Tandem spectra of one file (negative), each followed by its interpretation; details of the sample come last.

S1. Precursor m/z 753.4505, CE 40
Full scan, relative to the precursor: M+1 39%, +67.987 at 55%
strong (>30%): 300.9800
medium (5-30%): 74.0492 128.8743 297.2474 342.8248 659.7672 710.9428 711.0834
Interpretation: Formula candidates: C37H71O11P2- (37% of fragment height). RT = 8.4 min

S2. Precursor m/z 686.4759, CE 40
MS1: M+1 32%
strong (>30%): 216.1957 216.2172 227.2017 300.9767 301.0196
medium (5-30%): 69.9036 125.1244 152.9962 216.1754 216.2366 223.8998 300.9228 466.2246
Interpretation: Best ion formula, uncertain: C37H69NO8P-. RT = 8.4 min

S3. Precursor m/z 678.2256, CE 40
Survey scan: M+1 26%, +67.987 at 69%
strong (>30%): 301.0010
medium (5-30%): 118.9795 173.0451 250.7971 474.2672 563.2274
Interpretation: No annotation. RT = 8.4 min

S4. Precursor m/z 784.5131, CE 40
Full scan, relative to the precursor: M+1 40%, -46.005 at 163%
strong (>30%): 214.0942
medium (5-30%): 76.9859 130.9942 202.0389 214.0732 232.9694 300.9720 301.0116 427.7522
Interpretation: Best ion formula, uncertain: C42H75NO10P-. RT = 8.4 min

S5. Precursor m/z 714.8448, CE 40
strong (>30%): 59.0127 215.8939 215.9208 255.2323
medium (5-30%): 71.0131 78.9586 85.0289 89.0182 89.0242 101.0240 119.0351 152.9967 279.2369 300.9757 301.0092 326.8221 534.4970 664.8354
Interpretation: No confident match or formula. The spectrum may be mixed. RT = 8.4 min

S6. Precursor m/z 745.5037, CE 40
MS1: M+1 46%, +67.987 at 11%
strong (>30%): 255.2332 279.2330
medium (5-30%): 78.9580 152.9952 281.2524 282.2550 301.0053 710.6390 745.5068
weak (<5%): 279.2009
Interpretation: Ion formula C40H74O10P-; adduct and structure open. RT = 8.4 min

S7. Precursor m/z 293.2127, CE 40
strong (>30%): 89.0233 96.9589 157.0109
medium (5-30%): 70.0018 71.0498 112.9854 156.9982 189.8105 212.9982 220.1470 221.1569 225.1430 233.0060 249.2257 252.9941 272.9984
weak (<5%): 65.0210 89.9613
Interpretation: No confident match or formula. The spectrum may be mixed. RT = 8.5 min

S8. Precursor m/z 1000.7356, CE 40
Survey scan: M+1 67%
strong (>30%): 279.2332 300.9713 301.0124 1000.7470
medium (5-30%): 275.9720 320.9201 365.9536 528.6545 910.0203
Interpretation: Best ion formula, uncertain: C59H103NO9P-. RT = 8.5 min

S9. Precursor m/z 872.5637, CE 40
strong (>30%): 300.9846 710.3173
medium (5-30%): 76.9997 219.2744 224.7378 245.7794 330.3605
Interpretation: Best ion formula, uncertain: C46H83NO12P-. Another ion of the same compound would help confirm this. Much of the strong signal is not assigned to this ion. The spectrum may be mixed. RT = 8.5 min

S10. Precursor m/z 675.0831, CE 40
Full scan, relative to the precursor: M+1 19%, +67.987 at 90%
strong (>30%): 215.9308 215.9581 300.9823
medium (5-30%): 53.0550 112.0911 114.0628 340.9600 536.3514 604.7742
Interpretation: Reads as inorganic or metal-containing ion. RT = 8.6 min

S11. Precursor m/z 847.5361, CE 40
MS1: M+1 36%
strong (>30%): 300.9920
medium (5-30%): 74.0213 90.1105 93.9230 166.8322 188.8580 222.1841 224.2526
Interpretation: Best ion formula, uncertain: C44H80O13P-. This scan alone may not settle the call. Much of the strong signal is not assigned to this ion. RT = 8.6 min

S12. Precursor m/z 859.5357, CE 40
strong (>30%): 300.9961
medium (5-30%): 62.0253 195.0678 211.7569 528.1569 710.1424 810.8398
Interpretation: Best ion formula, uncertain: C45H80O13P-. This scan alone may not settle the call. The spectrum may be mixed. RT = 8.6 min

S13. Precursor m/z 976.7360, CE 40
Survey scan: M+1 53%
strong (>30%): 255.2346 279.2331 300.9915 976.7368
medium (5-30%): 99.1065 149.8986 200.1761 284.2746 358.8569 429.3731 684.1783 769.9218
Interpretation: Best ion formula, uncertain: C57H103NO9P-. This scan alone may not settle the call. RT = 8.6 min

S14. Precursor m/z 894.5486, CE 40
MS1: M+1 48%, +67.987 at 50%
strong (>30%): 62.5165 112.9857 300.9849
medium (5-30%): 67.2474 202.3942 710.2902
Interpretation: Best ion formula, uncertain: C46H82NNaO12P-. Another ion of the same compound would help confirm this. RT = 8.6 min

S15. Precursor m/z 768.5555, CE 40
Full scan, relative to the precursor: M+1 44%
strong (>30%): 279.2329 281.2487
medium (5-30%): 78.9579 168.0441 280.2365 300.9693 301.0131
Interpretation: Best ion formula, uncertain: C43H79NO8P-. Another ion of the same compound would help confirm this. RT = 8.7 min

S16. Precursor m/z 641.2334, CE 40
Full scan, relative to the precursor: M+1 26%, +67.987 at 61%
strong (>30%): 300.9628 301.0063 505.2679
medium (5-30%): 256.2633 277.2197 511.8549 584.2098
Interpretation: Formula candidates: C24H41N4O14S- (90% of fragment height). RT = 8.7 min

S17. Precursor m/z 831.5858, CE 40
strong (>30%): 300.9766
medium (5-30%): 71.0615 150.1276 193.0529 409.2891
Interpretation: Unassigned. RT = 8.7 min

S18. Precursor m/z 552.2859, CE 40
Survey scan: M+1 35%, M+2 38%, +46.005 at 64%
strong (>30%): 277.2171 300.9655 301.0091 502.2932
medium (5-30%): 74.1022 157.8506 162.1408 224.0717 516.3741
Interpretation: Best ion formula, uncertain: C26H48ClNO7P-. This scan alone may not settle the call. RT = 8.7 min

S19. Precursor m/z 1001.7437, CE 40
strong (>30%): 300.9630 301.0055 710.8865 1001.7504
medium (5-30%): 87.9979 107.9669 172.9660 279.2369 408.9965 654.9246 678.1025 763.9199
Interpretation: Best ion formula, uncertain: C59H103NO9P-. What was isolated is the M+1 isotope of that ion. RT = 8.7 min

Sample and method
Sample origin: Triticum aestivum
Mass spectrometer: Thermo Q Exactive HF-X Orbitrap
Run details: strain: Zhoumai 22; extract: 80% methanol; method: negative polarity, C18; material: grain; cultivar: ZM22; sample source: wheat grains
Title: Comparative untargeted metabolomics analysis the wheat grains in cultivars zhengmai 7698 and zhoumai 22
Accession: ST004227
